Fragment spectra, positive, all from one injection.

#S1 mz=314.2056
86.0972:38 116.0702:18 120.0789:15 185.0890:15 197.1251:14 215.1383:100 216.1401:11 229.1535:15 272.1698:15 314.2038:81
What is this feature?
Likely formula C15H27N3O4 ([M+H]+, ion C15H28N3O4+). RT 121 s.

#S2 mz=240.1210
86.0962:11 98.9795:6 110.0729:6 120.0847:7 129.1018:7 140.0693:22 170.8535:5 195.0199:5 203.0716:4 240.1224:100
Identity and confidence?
Ion formula probably C12H18NO4+. A better scan would help confirm this. RT 121 s.

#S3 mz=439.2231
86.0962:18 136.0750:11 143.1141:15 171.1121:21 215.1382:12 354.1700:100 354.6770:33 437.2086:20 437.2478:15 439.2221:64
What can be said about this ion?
Small ions: 86.0962 C5H12N+. RT 121 s.

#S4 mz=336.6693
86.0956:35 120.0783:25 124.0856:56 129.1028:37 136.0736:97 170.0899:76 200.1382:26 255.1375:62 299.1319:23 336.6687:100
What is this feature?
Small ions: 129.1028 C6H13N2O+, 86.0956 C5H12N+. RT 122 s.

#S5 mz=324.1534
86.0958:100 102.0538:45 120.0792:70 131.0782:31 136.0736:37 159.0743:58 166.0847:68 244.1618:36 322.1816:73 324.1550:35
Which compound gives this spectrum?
[M+H]+ of C15H21N3O5; a weak lead is Ala-Ser-Phe, CC(N)C(=O)NC(CO)C(=O)NC(Cc1ccccc1)C(=O)O or something close to it. A better scan would help confirm this. RT 122 s.
Chance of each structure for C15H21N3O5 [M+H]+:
  Ala-Ser-Phe, CC(N)C(=O)NC(CO)C(=O)NC(Cc1ccccc1)C(=O)O (70%)
  other (30%)

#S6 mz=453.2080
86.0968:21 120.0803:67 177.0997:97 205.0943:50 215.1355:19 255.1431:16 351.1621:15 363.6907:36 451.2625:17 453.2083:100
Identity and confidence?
Small ions: 86.0968 C5H12N+. RT 122 s.

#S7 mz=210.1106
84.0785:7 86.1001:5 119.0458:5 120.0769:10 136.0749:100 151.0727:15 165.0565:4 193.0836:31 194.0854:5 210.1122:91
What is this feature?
Precursor loses NH3 to 193.0836. Fragment formulas: 193.0836 C11H13O3+, 151.0727 C9H11O2+, 136.0749 C8H10NO+, 84.0785 C5H10N+. Likely Tyrosine ethyl ester, CCOC(=O)C(N)Cc1ccc(O)cc1 (C11H15NO3, [M+H]+). Class: Carboxylic acids and derivatives. RT 123 s.
Chance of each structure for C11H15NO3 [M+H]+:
  Tyrosine ethyl ester, CCOC(=O)C(N)Cc1ccc(O)cc1 (76%)
  other (24%)

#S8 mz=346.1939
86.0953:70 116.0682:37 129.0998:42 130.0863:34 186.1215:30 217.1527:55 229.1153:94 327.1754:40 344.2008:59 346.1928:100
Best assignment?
Precursor loses C5H7NO3 to 217.1527. Ion formula probably C15H28N3O6+. A better scan would help confirm this. RT 123 s.
Chance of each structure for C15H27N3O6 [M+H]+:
  Val-Asp-Ile, CCC(C)C(NC(=O)C(CC(=O)O)NC(=O)C(N)C(C)C)C(=O)O (10%)
  Val-Asp-Leu, CC(C)CC(NC(=O)C(CC(=O)O)NC(=O)C(N)C(C)C)C(=O)O (5%)
  Asp-Val-Ile, CCC(C)C(NC(=O)C(NC(=O)C(N)CC(=O)O)C(C)C)C(=O)O (4%)
  other (81%)

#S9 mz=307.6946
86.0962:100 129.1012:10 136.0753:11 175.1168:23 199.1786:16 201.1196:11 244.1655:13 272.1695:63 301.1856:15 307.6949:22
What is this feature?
Small ions: 86.0962 C5H12N+. RT 123 s.

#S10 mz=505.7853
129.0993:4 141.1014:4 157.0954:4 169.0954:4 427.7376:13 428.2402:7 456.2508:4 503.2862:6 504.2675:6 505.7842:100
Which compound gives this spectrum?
Precursor loses C6H6 to 427.7376. RT 124 s.

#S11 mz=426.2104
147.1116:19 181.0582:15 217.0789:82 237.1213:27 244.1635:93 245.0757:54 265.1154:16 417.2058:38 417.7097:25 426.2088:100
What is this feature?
Tentatively Tryptophan, NC(Cc1c[nH]c2ccccc12)C(=O)O (C11H12N2O2, [2M+NH4]+). This ion alone may not settle the call. RT 124 s.

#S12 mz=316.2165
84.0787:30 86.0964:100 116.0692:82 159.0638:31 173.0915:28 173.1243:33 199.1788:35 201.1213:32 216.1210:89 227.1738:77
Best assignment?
Small ions: 116.0692 C5H10NO2+, 86.0964 C5H12N+, 84.0787 C5H10N+. RT 124 s.

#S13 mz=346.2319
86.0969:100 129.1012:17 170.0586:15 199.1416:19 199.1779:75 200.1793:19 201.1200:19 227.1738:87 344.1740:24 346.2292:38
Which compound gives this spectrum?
Likely formula C16H31N3O5 ([M+H]+, ion C16H32N3O5+). A better scan would help confirm this. RT 127 s.

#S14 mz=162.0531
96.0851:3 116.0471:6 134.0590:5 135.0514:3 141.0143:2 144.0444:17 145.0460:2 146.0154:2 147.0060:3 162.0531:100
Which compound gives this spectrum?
Precursor loses CO to 134.0590, CH2O2 to 116.0471. Likely formula C9H7NO2 ([M+H]+, ion C9H8NO2+). A better scan would help confirm this. RT 129 s.
Chance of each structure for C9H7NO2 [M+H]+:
  2,8-Quinolinediol, O=c1ccc2cccc(O)c2[nH]1 (26%)
  7-hydroxy-1H-quinolin-2-one, O=c1ccc2ccc(O)cc2[nH]1 (9%)
  quinoline-2,6-diol, Oc1ccc2nc(O)ccc2c1 (5%)
  other (60%)

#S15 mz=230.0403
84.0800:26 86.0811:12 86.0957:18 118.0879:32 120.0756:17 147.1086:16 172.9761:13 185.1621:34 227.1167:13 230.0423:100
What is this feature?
Composition C10H9NNaO4+; not identified further. This ion alone may not settle the call. Some main peaks are unassigned, so the spectrum may be mixed. RT 129 s.

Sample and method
Organism or sample type: Mus musculus
MS platform: maXis
Preparation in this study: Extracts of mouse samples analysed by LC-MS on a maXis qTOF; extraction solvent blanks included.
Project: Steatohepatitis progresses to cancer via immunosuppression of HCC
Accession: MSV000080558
